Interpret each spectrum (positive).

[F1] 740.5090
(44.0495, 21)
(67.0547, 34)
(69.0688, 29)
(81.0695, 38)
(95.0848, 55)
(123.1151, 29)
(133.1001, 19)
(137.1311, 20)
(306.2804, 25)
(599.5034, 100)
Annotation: Fragments with one fitting formula: 95.0848 C7H11+, 81.0695 C6H9+, 69.0688 C5H9+, 67.0547 C5H7+, 44.0495 C2H6N+. It comes off at 10.0 min.

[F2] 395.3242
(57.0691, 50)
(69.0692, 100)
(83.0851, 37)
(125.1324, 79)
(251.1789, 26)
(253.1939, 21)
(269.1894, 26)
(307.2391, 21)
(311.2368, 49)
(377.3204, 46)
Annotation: Fragments with one fitting formula: 125.1324 C9H17+, 83.0851 C6H11+, 69.0692 C5H9+, 57.0691 C4H9+. Candidate ion formulas, none certain: C23H43N2O3+ 0.18. It comes off at 10.2 min.

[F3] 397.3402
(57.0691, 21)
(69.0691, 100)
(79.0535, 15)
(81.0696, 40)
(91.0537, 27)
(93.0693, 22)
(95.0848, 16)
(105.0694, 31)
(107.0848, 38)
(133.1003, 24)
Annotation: Fragments with one fitting formula: 133.1003 C10H13+, 107.0848 C8H11+, 105.0694 C8H9+, 95.0848 C7H11+, 93.0693 C7H9+, 91.0537 C7H7+, 81.0696 C6H9+, 79.0535 C6H7+, 69.0691 C5H9+, 57.0691 C4H9+. Possible markers: 91.0537 (benzyl or tropylium). It comes off at 10.2 min.

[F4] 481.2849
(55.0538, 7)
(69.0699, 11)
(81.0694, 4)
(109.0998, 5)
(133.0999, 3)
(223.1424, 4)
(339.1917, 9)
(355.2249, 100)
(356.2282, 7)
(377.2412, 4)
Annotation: Fragments with one fitting formula: 69.0699 C5H9+, 55.0538 C4H7+. It comes off at 10.2 min.

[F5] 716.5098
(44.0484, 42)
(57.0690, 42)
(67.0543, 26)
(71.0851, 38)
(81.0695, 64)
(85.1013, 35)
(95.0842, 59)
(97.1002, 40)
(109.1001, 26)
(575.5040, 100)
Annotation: Fragments with one fitting formula: 97.1002 C7H13+, 85.1013 C6H13+, 81.0695 C6H9+, 71.0851 C5H11+, 67.0543 C5H7+, 57.0690 C4H9+, 44.0484 C2H6N+. It comes off at 10.3 min.

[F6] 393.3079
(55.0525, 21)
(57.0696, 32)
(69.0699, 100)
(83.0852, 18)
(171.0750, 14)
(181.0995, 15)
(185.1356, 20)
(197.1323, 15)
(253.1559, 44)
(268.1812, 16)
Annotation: Fragments with one fitting formula: 83.0852 C6H11+, 69.0699 C5H9+, 57.0696 C4H9+. Candidate ion formulas, none certain: C23H41N2O3+ 0.16. It comes off at 10.4 min.

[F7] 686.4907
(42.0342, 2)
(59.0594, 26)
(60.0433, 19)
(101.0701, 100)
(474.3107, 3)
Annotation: Fragments with one fitting formula: 101.0701 C4H9N2O+, 60.0433 C2H6NO+, 59.0594 C2H7N2+. It comes off at 10.7 min.

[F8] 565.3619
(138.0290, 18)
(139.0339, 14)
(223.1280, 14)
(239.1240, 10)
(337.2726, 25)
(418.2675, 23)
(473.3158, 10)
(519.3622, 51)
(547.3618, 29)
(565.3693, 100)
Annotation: Fragments with one fitting formula: 138.0290 C5H4N3O2+. It comes off at 10.9 min.

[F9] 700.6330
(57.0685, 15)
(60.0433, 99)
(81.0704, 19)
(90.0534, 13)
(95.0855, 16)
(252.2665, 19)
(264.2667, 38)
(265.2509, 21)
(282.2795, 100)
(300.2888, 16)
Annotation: Fragments with one fitting formula: 95.0855 C7H11+, 81.0704 C6H9+, 60.0433 C2H6NO+. Candidate ion formulas, none certain: C44H82N3O3+ 0.39. It comes off at 10.9 min.

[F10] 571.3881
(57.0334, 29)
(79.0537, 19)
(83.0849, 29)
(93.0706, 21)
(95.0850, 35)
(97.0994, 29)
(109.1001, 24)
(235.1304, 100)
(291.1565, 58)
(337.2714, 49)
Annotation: Fragments with one fitting formula: 95.0850 C7H11+, 93.0706 C7H9+, 83.0849 C6H11+, 79.0537 C6H7+, 57.0334 C3H5O+. It comes off at 11.0 min.

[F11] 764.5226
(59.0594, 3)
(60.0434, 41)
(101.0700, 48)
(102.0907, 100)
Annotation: Fragments with one fitting formula: 101.0700 C4H9N2O+, 60.0434 C2H6NO+. It comes off at 11.0 min.

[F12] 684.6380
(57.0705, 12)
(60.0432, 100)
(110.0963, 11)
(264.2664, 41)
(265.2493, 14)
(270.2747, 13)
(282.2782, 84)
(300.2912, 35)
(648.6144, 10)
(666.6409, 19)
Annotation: Precursor loses 2 H2O to 648.6144. Fragments with one fitting formula: 110.0963 C7H12N+, 60.0432 C2H6NO+, 57.0705 C4H9+. Candidate ion formulas, none certain: C44H82N3O2+ 0.43. It comes off at 11.2 min.

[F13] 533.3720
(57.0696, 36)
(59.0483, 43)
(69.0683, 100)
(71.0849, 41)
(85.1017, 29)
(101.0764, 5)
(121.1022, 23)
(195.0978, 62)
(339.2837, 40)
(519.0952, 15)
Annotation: Fragments with one fitting formula: 85.1017 C6H13+, 71.0849 C5H11+, 59.0483 C3H7O+, 57.0696 C4H9+. It comes off at 11.2 min.

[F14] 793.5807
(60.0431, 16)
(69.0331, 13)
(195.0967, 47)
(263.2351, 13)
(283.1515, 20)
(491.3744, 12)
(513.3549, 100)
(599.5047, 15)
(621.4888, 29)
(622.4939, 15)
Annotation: No confident match or formula. It comes off at 12.1 min.

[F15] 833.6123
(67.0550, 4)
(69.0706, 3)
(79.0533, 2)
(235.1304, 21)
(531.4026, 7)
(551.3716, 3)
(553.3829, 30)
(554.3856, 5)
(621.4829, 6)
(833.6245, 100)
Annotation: Fragments with one fitting formula: 69.0706 C5H9+, 67.0550 C5H7+. It comes off at 12.1 min.

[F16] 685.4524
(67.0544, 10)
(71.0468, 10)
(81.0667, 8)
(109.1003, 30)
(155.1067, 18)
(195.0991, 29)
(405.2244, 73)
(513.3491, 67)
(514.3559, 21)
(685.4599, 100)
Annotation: Fragments with one fitting formula: 109.1003 C8H13+, 67.0544 C5H7+. It comes off at 12.1 min.

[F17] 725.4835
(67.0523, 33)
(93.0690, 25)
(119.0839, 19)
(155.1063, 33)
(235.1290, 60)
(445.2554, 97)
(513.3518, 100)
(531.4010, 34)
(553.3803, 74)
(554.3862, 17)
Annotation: Fragments with one fitting formula: 93.0690 C7H9+. It comes off at 12.2 min.

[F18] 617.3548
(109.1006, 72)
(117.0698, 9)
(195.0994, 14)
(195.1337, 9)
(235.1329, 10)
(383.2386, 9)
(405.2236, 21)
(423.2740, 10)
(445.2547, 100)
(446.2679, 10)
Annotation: Fragments with one fitting formula: 117.0698 C9H9+, 109.1006 C8H13+. It comes off at 12.2 min.

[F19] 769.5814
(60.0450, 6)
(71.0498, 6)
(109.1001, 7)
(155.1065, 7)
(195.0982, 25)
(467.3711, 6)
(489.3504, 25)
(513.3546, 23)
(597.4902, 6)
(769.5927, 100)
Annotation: Fragments with one fitting formula: 71.0498 C4H7O+, 60.0450 C2H6NO+. It comes off at 12.2 min.

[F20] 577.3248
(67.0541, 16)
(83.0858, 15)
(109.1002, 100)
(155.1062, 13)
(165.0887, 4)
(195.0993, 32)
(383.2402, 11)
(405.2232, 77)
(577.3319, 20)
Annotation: Fragments with one fitting formula: 83.0858 C6H11+, 67.0541 C5H7+. Candidate ion formulas, none certain: C30H51NaO7P+ 0.11. It comes off at 12.6 min.

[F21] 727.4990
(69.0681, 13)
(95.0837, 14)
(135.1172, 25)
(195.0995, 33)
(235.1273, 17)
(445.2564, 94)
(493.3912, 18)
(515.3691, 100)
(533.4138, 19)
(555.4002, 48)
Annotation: Fragments with one fitting formula: 135.1172 C10H15+. It comes off at 12.6 min.

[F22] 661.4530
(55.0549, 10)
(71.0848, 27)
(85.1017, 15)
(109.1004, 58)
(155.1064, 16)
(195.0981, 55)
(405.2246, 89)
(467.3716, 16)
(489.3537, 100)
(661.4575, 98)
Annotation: Fragments with one fitting formula: 109.1004 C8H13+, 85.1017 C6H13+, 71.0848 C5H11+, 55.0549 C4H7+. It comes off at 12.8 min.

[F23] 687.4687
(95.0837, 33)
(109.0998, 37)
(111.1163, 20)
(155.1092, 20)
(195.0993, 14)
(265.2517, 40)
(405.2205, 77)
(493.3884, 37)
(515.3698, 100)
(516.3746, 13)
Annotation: Fragments with one fitting formula: 111.1163 C8H15+. It comes off at 12.8 min.

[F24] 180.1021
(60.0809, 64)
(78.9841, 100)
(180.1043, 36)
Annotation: Ion formula probably C10H14NO2+. This scan alone may not settle the call. Some main peaks are unassigned, so the spectrum may be mixed. It comes off at 13.4 min.

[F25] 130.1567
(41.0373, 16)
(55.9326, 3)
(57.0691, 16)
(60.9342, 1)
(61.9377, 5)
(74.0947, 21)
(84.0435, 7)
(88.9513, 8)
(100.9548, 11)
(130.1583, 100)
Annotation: Precursor loses C4H8 to 74.0947. Fragments with one fitting formula: 57.0691 C4H9+. It comes off at 13.4 min.

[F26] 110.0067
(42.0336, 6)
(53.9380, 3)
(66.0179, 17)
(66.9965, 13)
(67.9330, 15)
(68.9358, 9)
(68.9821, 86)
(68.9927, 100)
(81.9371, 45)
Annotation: Reads as inorganic or metal-containing ion. This scan alone may not settle the call. It comes off at 13.5 min.

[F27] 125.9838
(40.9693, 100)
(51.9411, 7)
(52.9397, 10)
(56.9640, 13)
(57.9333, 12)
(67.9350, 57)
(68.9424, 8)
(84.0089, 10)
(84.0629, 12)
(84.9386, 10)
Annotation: Reads as inorganic or metal-containing ion. It comes off at 13.5 min.

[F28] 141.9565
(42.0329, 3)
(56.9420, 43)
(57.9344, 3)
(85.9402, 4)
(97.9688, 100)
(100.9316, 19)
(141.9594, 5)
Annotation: Reads as inorganic or metal-containing ion. It comes off at 13.5 min.

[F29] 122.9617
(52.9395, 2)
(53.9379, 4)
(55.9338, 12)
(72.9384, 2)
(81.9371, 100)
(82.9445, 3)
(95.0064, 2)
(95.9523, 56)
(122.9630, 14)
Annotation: Reads as inorganic or metal-containing ion. It comes off at 13.6 min.

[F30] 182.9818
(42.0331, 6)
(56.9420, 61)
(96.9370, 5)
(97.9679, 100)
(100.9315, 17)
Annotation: Reads as inorganic or metal-containing ion. It comes off at 13.7 min.

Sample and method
Sample origin: Penicillium atrosanguineum
Instrument: 6545 Q-TOF LC/MS
Preparation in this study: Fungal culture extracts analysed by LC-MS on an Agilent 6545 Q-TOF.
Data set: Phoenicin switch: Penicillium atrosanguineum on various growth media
